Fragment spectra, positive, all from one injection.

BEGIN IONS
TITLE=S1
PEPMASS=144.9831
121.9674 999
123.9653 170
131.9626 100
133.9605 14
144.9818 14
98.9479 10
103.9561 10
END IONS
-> Ion formula probably C5H2N2NaS+. A better scan would help confirm this. Some main peaks are unassigned, so the spectrum may be mixed. Retention 348 s.

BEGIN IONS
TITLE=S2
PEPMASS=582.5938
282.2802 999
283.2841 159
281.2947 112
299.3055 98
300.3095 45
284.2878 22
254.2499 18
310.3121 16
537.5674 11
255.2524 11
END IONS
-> Ion formula probably C36H76N3O2+. Confidence 0.51. Retention 329 s.
Structure candidates for C36H72N2O2 [M+NH4]+, most likely first: N-[2-(hexadecanoylamino)ethyl]octadecanamide, CCCCCCCCCCCCCCCCCC(=O)NCCNC(=O)CCCCCCCCCCCCCCC (43%); none of these (57%)
Peak formulas, by exact mass: 281.2947: C18H37N2+; 282.2802: C18H36NO+; 299.3055: C18H39N2O+

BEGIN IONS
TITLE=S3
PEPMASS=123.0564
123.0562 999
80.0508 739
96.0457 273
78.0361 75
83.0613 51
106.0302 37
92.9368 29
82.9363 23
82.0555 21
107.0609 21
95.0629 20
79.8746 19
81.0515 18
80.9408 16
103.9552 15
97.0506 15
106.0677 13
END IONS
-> Likely Nicotinamide, NC(=O)c1cccnc1 (C6H6N2O, [M+H]+). Class: Pyridines and derivatives. Confidence 0.88. Retention 270 s.
Structure candidates for C6H6N2O [M+H]+, most likely first: Nicotinamide, NC(=O)c1cccnc1 (88%); none of these (12%)
Peak formulas, by exact mass: 78.0361: C5H4N+ loss of CH3NO; 80.0508: C5H6N+ loss of HNCO; 96.0457: C5H6NO+ loss of HCN; 106.0302: C6H4NO+ loss of NH3; 123.0562: C6H7N2O+ precursor

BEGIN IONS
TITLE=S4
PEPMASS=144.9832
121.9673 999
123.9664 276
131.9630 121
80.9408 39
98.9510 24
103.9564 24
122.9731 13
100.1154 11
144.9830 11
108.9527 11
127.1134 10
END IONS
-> Ion formula probably C5H2N2NaS+. A better scan would help confirm this. Some main peaks are unassigned, so the spectrum may be mixed. Retention 295 s.

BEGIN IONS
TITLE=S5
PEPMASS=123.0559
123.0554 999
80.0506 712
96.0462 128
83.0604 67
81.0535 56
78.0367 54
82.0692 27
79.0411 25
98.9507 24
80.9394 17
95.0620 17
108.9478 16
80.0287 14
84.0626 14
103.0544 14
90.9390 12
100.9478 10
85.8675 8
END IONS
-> Likely Nicotinamide, NC(=O)c1cccnc1 (C6H6N2O, [M+H]+). Class: Pyridines and derivatives. A better scan would help confirm this. Confidence 0.84. Retention 305 s.
Structure candidates for C6H6N2O [M+H]+, most likely first: Nicotinamide, NC(=O)c1cccnc1 (84%); none of these (16%)
Peak formulas, by exact mass: 80.0506: C5H6N+ loss of HNCO; 96.0462: C5H6NO+ loss of HCN; 123.0554: C6H7N2O+ precursor

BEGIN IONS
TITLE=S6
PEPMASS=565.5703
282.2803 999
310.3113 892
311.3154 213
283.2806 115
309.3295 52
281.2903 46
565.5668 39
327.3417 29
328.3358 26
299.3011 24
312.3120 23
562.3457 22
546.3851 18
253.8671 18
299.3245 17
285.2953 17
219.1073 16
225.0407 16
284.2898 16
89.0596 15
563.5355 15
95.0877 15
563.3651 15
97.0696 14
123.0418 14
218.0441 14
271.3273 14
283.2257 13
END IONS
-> [M+H]+ of C36H72N2O2; probably N-[2-(hexadecanoylamino)ethyl]octadecanamide, CCCCCCCCCCCCCCCCCC(=O)NCCNC(=O)CCCCCCCCCCCCCCC or a near isomer. Confidence 0.72. Retention 351 s.
Structure candidates for C36H72N2O2 [M+H]+, most likely first: N-[2-(hexadecanoylamino)ethyl]octadecanamide, CCCCCCCCCCCCCCCCCC(=O)NCCNC(=O)CCCCCCCCCCCCCCC (72%); none of these (28%)
Peak formulas, by exact mass: 282.2803: C18H36NO+; 309.3295: C20H41N2+; 310.3113: C20H40NO+; 565.5668: C36H73N2O2+ precursor

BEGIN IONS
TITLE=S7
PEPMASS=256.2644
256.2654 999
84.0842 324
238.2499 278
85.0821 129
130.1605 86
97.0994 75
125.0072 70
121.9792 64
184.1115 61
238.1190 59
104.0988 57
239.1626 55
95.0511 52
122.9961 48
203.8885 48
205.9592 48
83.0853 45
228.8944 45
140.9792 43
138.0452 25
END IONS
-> Ion formula C16H34NO+; adduct and structure open. A better scan would help confirm this. Retention 264 s.

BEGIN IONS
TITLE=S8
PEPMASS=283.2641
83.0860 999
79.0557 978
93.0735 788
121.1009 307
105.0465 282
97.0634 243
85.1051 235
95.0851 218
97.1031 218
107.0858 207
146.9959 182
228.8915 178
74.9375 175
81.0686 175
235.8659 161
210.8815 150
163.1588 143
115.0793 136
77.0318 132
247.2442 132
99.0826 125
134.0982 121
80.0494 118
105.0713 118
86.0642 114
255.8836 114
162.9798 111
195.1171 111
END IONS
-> Ion formula probably C18H35O2+. Retention 260 s.

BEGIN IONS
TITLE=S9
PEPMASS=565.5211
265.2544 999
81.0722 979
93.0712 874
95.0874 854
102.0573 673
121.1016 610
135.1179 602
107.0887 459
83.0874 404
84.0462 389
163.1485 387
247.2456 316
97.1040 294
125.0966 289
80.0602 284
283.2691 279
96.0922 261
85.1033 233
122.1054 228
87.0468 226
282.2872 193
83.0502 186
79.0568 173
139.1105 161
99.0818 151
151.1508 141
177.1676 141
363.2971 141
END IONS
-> Ion formula probably C36H69O4+. Confidence 0.65. Retention 259 s.
Peak formulas, by exact mass: 81.0722: C6H9+; 83.0502: C5H7O+; 83.0874: C6H11+; 85.1033: C6H13+; 93.0712: C7H9+; 95.0874: C7H11+; 99.0818: C6H11O+; 121.1016: C9H13+; 125.0966: C8H13O+; 135.1179: C10H15+; 151.1508: C11H19+; 163.1485: C12H19+; 247.2456: C18H31+; 265.2544: C18H33O+

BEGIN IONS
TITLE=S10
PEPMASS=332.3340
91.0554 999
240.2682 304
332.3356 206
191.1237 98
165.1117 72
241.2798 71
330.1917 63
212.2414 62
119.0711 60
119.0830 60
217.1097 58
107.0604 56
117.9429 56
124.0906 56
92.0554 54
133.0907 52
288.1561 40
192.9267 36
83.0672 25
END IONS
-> [M]+ of C23H42N; probably Benzyl-dimethyl-tetradecylammonium, CCCCCCCCCCCCCC[N+](C)(C)Cc1ccccc1 or a near isomer. Class: Benzene and substituted derivatives. A better scan would help confirm this. Confidence 0.87. Retention 339 s.
Structure candidates for C23H42N [M]+, most likely first: Benzyl-dimethyl-tetradecylammonium, CCCCCCCCCCCCCC[N+](C)(C)Cc1ccccc1 (87%); none of these (13%)
Peak formulas, by exact mass: 91.0554: C7H7+; 240.2682: C16H34N+ loss of C7H8; 332.3356: C23H42N+ precursor

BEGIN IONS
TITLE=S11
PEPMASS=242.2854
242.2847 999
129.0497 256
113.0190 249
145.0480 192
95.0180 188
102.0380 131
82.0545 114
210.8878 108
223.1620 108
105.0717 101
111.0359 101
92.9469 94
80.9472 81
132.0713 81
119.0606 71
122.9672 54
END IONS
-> Ion formula probably C16H36N+. A better scan would help confirm this. Some main peaks are unassigned, so the spectrum may be mixed. Retention 336 s.

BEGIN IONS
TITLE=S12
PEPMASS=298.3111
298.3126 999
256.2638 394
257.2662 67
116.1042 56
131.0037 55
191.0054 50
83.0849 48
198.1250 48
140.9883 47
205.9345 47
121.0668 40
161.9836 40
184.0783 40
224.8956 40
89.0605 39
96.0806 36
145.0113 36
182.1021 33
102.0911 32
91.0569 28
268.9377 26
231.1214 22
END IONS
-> Likely formula C19H39NO ([M+H]+, ion C19H40NO+). Retention 263 s.

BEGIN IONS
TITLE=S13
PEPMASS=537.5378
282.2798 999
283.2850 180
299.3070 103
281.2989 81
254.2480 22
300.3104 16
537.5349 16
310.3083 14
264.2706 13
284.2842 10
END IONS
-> Tentatively N-[2-(hexadecanoylamino)ethyl]hexadecanamide, CCCCCCCCCCCCCCCC(=O)NCCNC(=O)CCCCCCCCCCCCCCC or a related isomer (C34H68N2O2, [M+H]+). Class: Fatty Acyls. Confidence 0.68. Retention 327 s.
Structure candidates for C34H68N2O2 [M+H]+, most likely first: N-[2-(hexadecanoylamino)ethyl]hexadecanamide, CCCCCCCCCCCCCCCC(=O)NCCNC(=O)CCCCCCCCCCCCCCC (68%); none of these (32%)
Peak formulas, by exact mass: 281.2989: C18H37N2+; 282.2798: C18H36NO+; 299.3070: C18H39N2O+; 537.5349: C34H69N2O2+ precursor

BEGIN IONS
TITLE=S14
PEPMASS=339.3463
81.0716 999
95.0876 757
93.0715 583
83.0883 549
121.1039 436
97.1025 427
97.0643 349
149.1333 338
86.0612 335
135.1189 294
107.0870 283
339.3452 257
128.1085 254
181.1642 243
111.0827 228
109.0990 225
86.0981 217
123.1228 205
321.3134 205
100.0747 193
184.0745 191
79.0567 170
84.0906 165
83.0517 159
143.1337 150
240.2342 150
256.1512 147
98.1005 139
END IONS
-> Tentatively the lipid FA 22:1 amide (C22H43NO, [M+H]+). The selected precursor is its M+1 isotope peak. Confidence 0.80. Retention 276 s.

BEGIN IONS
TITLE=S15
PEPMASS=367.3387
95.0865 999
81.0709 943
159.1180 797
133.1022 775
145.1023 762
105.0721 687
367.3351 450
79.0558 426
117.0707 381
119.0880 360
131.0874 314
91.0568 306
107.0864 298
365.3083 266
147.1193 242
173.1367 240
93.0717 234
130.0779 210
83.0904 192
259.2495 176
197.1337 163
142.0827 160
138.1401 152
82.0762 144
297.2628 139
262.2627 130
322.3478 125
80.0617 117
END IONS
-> Ion formula probably C27H43+. Confidence 0.66. Retention 259 s.
Structure candidates for C27H46O2 [M+H-2H2O]+, most likely first: cholest-5-ene-3beta,24-diol, CC(C)C(O)CCC(C)C1CCC2C3CC=C4CC(O)CCC4(C)C3CCC12C (7%); 4beta-hydroxy-cholesterol (LMST01010014), CC(C)CCCC(C)C1CCC2C3CC=C4C(O)C(O)CCC4(C)C3CCC12C (4%); none of these (89%)
Peak formulas, by exact mass: 79.0558: C6H7+; 81.0709: C6H9+; 93.0717: C7H9+; 95.0865: C7H11+; 105.0721: C8H9+; 107.0864: C8H11+; 117.0707: C9H9+; 119.0880: C9H11+; 131.0874: C10H11+; 133.1022: C10H13+; 145.1023: C11H13+; 147.1193: C11H15+; 159.1180: C12H15+; 197.1337: C15H17+; 297.2628: C22H33+ loss of C5H10; 367.3351: C27H43+ precursor

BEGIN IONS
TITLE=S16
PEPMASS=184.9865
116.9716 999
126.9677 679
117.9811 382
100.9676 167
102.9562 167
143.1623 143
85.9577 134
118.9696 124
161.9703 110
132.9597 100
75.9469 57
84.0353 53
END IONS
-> Reads as inorganic or metal-containing ion. Confidence 0.80. Retention 267 s.

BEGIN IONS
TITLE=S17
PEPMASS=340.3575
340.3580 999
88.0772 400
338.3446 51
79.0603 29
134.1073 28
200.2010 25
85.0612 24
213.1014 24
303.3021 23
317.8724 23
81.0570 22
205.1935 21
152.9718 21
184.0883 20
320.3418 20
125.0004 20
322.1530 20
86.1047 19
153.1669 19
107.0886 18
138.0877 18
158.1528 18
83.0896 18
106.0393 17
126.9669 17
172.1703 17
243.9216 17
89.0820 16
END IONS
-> Likely formula C22H45NO ([M+H]+, ion C22H46NO+). A better scan would help confirm this. Confidence 0.91. Retention 282 s.
Structure candidates for C22H45NO [M+H]+, most likely first: 4-octadecylmorpholine, CCCCCCCCCCCCCCCCCCN1CCOCC1 (13%); none of these (87%)
Peak formulas, by exact mass: 88.0772: C4H10NO+; 172.1703: C10H22NO+; 200.2010: C12H26NO+; 340.3580: C22H46NO+ precursor

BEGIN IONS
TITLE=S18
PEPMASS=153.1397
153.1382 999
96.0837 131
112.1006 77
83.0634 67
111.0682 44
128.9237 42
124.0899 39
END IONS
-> Ion formula probably C9H17N2+. Retention 299 s.

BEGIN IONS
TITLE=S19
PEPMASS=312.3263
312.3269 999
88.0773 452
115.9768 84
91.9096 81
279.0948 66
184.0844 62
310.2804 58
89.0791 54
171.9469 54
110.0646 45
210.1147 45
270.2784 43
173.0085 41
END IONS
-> Ion formula probably C20H42NO+. Retention 269 s.

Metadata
Organism: Mus musculus
Acquired on: maXis
Preparation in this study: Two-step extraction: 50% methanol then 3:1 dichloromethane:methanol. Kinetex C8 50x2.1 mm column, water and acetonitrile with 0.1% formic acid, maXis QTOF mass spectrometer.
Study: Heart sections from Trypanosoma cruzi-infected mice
